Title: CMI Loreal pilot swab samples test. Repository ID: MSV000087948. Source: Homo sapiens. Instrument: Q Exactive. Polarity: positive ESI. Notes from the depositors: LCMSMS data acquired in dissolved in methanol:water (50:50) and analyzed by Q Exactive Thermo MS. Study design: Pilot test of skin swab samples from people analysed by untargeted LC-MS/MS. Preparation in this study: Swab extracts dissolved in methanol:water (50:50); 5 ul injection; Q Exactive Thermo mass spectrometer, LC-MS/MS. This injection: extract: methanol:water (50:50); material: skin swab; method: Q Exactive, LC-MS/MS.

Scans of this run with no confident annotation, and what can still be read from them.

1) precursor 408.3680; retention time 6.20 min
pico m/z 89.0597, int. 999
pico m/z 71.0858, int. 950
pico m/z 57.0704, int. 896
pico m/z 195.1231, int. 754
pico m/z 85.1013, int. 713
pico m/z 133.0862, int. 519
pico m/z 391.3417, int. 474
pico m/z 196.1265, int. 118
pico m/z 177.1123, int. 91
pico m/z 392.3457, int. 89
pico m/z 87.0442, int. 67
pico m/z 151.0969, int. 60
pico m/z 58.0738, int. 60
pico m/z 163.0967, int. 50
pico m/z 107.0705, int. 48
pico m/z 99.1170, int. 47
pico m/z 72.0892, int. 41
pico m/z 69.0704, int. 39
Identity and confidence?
Tentatively 2-[2-[2-(2-tetradecoxyethoxy)ethoxy]ethoxy]ethanol, CCCCCCCCCCCCCCOCCOCCOCCOCCO or a related isomer (C22H46O5, [M+NH4]+). (p = 0.52).
Peak formulas, by exact mass: 57.0704 C4H9+ | 71.0858 C5H11+ | 85.1013 C6H13+ | 87.0442 C4H7O2+ | 99.1170 C7H15+ | 107.0705 C4H11O3+ | 151.0969 C6H15O4+ | 163.0967 C7H15O4+ | 195.1231 C8H19O5+ | 391.3417 C22H47O5+ (NH3 lost)
Possible structures for C22H46O5 [M+NH4]+ (probability): 2-[2-[2-(2-tetradecoxyethoxy)ethoxy]ethoxy]ethanol, CCCCCCCCCCCCCCOCCOCCOCCOCCO: 0.20 | not listed: 0.80

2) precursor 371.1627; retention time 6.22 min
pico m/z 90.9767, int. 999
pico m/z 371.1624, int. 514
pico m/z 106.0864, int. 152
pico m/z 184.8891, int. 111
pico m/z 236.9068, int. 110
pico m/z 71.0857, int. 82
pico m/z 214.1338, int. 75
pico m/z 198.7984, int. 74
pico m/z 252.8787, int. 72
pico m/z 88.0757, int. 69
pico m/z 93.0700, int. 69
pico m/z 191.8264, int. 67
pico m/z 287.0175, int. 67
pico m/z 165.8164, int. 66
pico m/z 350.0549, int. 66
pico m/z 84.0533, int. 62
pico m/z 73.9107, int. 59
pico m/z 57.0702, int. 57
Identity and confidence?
The ion is C25H23O3+. May be an in-source fragment. Much of the strong signal is not assigned to this ion.

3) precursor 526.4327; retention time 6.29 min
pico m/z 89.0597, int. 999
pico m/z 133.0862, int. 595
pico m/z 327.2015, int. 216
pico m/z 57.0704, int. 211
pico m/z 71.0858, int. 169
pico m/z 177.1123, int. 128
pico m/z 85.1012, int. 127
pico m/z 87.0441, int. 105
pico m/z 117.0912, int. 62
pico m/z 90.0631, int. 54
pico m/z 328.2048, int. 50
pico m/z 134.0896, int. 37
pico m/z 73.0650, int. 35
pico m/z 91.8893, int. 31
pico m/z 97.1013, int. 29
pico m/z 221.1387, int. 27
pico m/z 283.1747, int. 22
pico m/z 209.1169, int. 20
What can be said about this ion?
Tentatively CCCCCCCCCCCCCOCCOCCOCCOCCOCCOCCOCCO or a related isomer (C27H56O8, [M+NH4]+). Likely class: Organooxygen compounds. (p = 0.68).
Peak formulas, by exact mass: 57.0704 C4H9+ | 71.0858 C5H11+ | 85.1012 C6H13+ | 87.0441 C4H7O2+ | 117.0912 C6H13O2+ | 327.2015 C14H31O8+ (C13H29N lost)
Possible structures for C27H56O8 [M+NH4]+ (probability): CCCCCCCCCCCCCOCCOCCOCCOCCOCCOCCOCCO: 0.68 | CC(C)CCCCCCCCCCOCCOCCOCCOCCOCCOCCOCCO: 0.04 | not listed: 0.28

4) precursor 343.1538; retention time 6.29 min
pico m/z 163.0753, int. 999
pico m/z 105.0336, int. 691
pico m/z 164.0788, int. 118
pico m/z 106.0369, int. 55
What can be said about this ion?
Tentatively Di(propylene glycol) dibenzoate, CC(COCC(C)OC(=O)c1ccccc1)OC(=O)c1ccccc1 (C20H22O5, [M+H]+). Likely class: Benzene and substituted derivatives. (p = 0.61).
Peak formulas, by exact mass: 105.0336 C7H5O+ | 163.0753 C10H11O2+ (C10H12O3 lost)
Possible structures for C20H22O5 [M+H]+ (probability): Di(propylene glycol) dibenzoate, CC(COCC(C)OC(=O)c1ccccc1)OC(=O)c1ccccc1: 0.61 | 2-(2-benzoyloxypropoxy)propyl benzoate, CC(COC(=O)c1ccccc1)OCC(C)OC(=O)c1ccccc1: 0.11 | 3-(3-benzoyloxypropoxy)propyl benzoate, O=C(OCCCOCCCOC(=O)c1ccccc1)c1ccccc1: 0.10 | 2-(1-benzoyloxypropan-2-yloxy)propyl benzoate, CC(COC(=O)c1ccccc1)OC(C)COC(=O)c1ccccc1: 0.09 | not listed: 0.09

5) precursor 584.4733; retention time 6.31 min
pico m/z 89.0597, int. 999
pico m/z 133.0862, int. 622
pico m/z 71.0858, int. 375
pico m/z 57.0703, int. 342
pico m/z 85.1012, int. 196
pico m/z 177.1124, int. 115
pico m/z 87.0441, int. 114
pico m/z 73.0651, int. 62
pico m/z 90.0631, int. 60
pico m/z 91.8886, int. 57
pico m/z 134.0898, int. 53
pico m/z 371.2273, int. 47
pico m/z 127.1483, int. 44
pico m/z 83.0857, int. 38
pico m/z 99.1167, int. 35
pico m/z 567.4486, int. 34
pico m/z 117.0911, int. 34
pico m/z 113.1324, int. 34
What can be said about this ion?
Tentatively CCCCCCCCCCCCCCOCCOCCOCCOCCOCCOCCOCCOCCO or a related isomer (C30H62O9, [M+NH4]+). Likely class: Organooxygen compounds. (p = 0.59).
Peak formulas, by exact mass: 57.0703 C4H9+ | 71.0858 C5H11+ | 73.0651 C4H9O+ | 85.1012 C6H13+ | 87.0441 C4H7O2+ | 89.0597 C4H9O2+ | 127.1483 C9H19+ | 133.0862 C6H13O3+ | 177.1124 C8H17O4+ | 371.2273 C16H35O9+
Possible structures for C30H62O9 [M+NH4]+ (probability): CCCCCCCCCCCCCCOCCOCCOCCOCCOCCOCCOCCOCCO: 0.59 | not listed: 0.41

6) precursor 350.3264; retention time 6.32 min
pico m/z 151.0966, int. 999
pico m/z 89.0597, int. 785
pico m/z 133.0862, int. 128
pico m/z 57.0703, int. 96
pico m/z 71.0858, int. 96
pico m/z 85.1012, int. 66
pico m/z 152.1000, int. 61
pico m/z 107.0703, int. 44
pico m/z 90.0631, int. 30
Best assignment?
Tentatively 2-[2-(2-tridecoxyethoxy)ethoxy]ethanol, CCCCCCCCCCCCCOCCOCCOCCO or a related isomer (C19H40O4, [M+NH4]+). Likely class: Organooxygen compounds. (p = 0.58).
Peak formulas, by exact mass: 57.0703 C4H9+ | 71.0858 C5H11+ | 85.1012 C6H13+ | 107.0703 C4H11O3+ | 151.0966 C6H15O4+ (C13H29N lost)
Possible structures for C19H40O4 [M+NH4]+ (probability): 2-[2-(2-tridecoxyethoxy)ethoxy]ethanol, CCCCCCCCCCCCCOCCOCCOCCO: 0.58 | 2-[2-[2-(11-methyldodecoxy)ethoxy]ethoxy]ethanol, CC(C)CCCCCCCCCCOCCOCCOCCO: 0.07 | not listed: 0.35

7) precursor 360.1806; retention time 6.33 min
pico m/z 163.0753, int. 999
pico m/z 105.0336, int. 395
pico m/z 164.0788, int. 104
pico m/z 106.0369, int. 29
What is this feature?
Likely Di(propylene glycol) dibenzoate, CC(COCC(C)OC(=O)c1ccccc1)OC(=O)c1ccccc1 or a close isomer (C20H22O5, [M+NH4]+). Likely class: Benzene and substituted derivatives. (p = 0.83).
Peak formulas, by exact mass: 105.0336 C7H5O+ | 163.0753 C10H11O2+ (C10H15NO3 lost)
Possible structures for C20H22O5 [M+NH4]+ (probability): Di(propylene glycol) dibenzoate, CC(COCC(C)OC(=O)c1ccccc1)OC(=O)c1ccccc1: 0.43 | 2-(2-benzoyloxypropoxy)propyl benzoate, CC(COC(=O)c1ccccc1)OCC(C)OC(=O)c1ccccc1: 0.14 | 2-(1-benzoyloxypropan-2-yloxy)propyl benzoate, CC(COC(=O)c1ccccc1)OC(C)COC(=O)c1ccccc1: 0.06 | 3-(3-benzoyloxypropoxy)propyl benzoate, O=C(OCCCOCCCOC(=O)c1ccccc1)c1ccccc1: 0.04 | not listed: 0.33

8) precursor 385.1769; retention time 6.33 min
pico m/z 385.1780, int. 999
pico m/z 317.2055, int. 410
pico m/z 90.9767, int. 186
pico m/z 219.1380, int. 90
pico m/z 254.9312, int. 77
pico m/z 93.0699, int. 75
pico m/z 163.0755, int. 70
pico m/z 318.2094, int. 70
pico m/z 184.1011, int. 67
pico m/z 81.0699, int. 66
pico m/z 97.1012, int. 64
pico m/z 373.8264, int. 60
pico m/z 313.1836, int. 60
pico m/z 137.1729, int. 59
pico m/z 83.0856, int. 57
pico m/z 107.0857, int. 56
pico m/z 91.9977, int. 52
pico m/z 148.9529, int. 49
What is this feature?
Small ions: 107.0857 C8H11+, 97.1012 C7H13+, 93.0699 C7H9+, 83.0856 C6H11+, 81.0699 C6H9+. No confident formula. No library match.

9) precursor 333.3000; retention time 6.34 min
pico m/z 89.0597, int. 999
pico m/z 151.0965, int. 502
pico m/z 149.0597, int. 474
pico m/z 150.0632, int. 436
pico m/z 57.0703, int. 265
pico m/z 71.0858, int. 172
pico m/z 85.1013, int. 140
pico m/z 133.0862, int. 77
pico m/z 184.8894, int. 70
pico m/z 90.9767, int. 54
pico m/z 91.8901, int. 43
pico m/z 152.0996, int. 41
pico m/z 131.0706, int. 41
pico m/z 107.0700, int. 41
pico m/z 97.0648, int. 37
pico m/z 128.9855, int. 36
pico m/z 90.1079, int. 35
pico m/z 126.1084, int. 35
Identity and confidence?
Tentatively 2-[2-(2-tridecoxyethoxy)ethoxy]ethanol, CCCCCCCCCCCCCOCCOCCOCCO or a related isomer (C19H40O4, [M+H]+). Likely class: Organooxygen compounds. (p = 0.63).
Peak formulas, by exact mass: 57.0703 C4H9+ | 71.0858 C5H11+ | 85.1013 C6H13+ | 107.0700 C4H11O3+ | 131.0706 C6H11O3+ | 151.0965 C6H15O4+ (C13H26 lost)
Possible structures for C19H40O4 [M+H]+ (probability): 2-[2-(2-tridecoxyethoxy)ethoxy]ethanol, CCCCCCCCCCCCCOCCOCCOCCO: 0.63 | 2-[2-[2-(11-methyldodecoxy)ethoxy]ethoxy]ethanol, CC(C)CCCCCCCCCCOCCOCCOCCO: 0.03 | not listed: 0.34

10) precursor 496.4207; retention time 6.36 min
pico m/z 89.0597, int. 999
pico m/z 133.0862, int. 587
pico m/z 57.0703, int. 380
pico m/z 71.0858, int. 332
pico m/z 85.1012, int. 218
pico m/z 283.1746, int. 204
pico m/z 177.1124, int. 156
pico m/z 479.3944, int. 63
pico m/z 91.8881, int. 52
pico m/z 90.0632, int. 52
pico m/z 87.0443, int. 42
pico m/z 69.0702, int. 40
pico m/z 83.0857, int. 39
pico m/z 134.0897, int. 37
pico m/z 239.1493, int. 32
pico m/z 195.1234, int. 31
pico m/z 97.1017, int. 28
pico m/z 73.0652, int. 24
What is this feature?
Tentatively 3,6,9,12,15,18-Hexaoxadotriacontan-1-ol, CCCCCCCCCCCCCCOCCOCCOCCOCCOCCOCCO or a related isomer (C26H54O7, [M+NH4]+). Likely class: Organooxygen compounds. (p = 0.58).
Peak formulas, by exact mass: 57.0703 C4H9+ | 71.0858 C5H11+ | 85.1012 C6H13+ | 87.0443 C4H7O2+ | 283.1746 C12H27O7+ | 479.3944 C26H55O7+ (NH3 lost)
Possible structures for C26H54O7 [M+NH4]+ (probability): 3,6,9,12,15,18-Hexaoxadotriacontan-1-ol, CCCCCCCCCCCCCCOCCOCCOCCOCCOCCOCCO: 0.58 | not listed: 0.42

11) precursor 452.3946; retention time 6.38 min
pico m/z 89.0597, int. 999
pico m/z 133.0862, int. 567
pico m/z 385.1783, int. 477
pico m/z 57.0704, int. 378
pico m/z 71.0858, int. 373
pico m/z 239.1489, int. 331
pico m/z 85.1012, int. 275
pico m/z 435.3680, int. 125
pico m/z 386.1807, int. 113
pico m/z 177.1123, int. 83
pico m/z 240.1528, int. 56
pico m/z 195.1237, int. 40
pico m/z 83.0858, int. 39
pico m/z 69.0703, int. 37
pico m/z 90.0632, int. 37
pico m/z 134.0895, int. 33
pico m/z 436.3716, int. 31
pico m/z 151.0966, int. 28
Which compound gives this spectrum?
Tentatively CCCCCCCCCCCCCCOCCOCCOCCOCCOCCO or a related isomer (C24H50O6, [M+NH4]+). Likely class: Organooxygen compounds. (p = 0.56).
Peak formulas, by exact mass: 57.0704 C4H9+ | 71.0858 C5H11+ | 85.1012 C6H13+ | 195.1237 C8H19O5+ | 239.1489 C10H23O6+ | 435.3680 C24H51O6+ (NH3 lost)
Possible structures for C24H50O6 [M+NH4]+ (probability): CCCCCCCCCCCCCCOCCOCCOCCOCCOCCO: 0.56 | not listed: 0.44

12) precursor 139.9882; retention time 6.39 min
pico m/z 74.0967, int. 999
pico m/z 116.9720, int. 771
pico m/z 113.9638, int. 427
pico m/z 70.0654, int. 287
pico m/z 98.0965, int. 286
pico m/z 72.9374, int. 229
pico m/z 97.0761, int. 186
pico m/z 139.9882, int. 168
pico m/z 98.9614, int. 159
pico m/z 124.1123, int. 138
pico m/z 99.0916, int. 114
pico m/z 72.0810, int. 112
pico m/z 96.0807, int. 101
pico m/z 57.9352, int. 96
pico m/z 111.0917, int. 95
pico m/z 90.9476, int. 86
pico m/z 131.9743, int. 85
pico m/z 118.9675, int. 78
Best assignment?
Reads as inorganic or metal-containing ion. This scan alone may not settle the call. (p = 0.78)

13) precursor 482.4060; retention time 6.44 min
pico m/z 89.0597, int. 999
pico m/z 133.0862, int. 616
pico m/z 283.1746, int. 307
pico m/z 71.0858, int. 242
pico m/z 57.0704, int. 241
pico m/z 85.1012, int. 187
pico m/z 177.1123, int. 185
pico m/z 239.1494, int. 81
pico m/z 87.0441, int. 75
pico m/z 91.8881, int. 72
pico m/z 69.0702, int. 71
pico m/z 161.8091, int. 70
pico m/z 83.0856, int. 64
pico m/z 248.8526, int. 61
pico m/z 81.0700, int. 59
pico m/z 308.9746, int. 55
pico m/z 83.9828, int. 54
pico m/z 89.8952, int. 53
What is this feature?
C25H56NO7+; most likely C25H52O7 as [M+NH4]+. No structure assigned. Likely class: Organooxygen compounds. (p = 0.87).
Peak formulas, by exact mass: 57.0704 C4H9+ | 69.0702 C5H9+ | 71.0858 C5H11+ | 81.0700 C6H9+ | 83.0856 C6H11+ | 85.1012 C6H13+ | 87.0441 C4H7O2+ | 239.1494 C10H23O6+ | 283.1746 C12H27O7+ (C13H29N lost)
Possible structures for C25H52O7 [M+NH4]+ (probability): CCCCCCCCCCCCCOCCOCCOCCOCCOCCOCCO: 0.28 | CCCCCCCCCCCC(C)OCCOCCOCCOCCOCCOCCO (in silico): 0.06 | not listed: 0.66

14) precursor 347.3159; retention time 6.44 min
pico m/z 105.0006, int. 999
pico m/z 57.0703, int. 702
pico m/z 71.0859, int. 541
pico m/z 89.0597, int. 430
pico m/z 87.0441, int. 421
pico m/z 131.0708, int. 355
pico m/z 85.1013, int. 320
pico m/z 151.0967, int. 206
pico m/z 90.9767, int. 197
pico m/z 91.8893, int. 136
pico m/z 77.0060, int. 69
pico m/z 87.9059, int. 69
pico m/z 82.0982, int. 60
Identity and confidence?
The ion is C20H43O4+. Likely class: Organooxygen compounds. (p = 0.97).
Peak formulas, by exact mass: 57.0703 C4H9+ | 71.0859 C5H11+ | 85.1013 C6H13+ | 87.0441 C4H7O2+ | 131.0708 C6H11O3+ | 151.0967 C6H15O4+ (C14H28 lost)

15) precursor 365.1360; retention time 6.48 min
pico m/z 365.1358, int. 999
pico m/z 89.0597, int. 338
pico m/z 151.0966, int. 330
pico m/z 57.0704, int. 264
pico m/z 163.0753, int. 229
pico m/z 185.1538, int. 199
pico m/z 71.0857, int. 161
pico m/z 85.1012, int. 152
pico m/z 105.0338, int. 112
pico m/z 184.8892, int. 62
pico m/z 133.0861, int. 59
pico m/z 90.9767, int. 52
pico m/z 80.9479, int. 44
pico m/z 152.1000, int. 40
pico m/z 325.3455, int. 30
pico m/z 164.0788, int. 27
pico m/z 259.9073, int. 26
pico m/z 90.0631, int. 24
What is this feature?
Tentatively Di(propylene glycol) dibenzoate, CC(COCC(C)OC(=O)c1ccccc1)OC(=O)c1ccccc1 (C20H22O5, [M+Na]+). Another ion of the same compound would help confirm this. (p = 0.57).
Peak formulas, by exact mass: 57.0704 C4H9+ | 71.0857 C5H11+ | 85.1012 C6H13+ | 105.0338 C7H5O+ | 151.0966 C6H15O4+ | 163.0753 C10H11O2+ | 365.1358 C20H22NaO5+ (precursor)
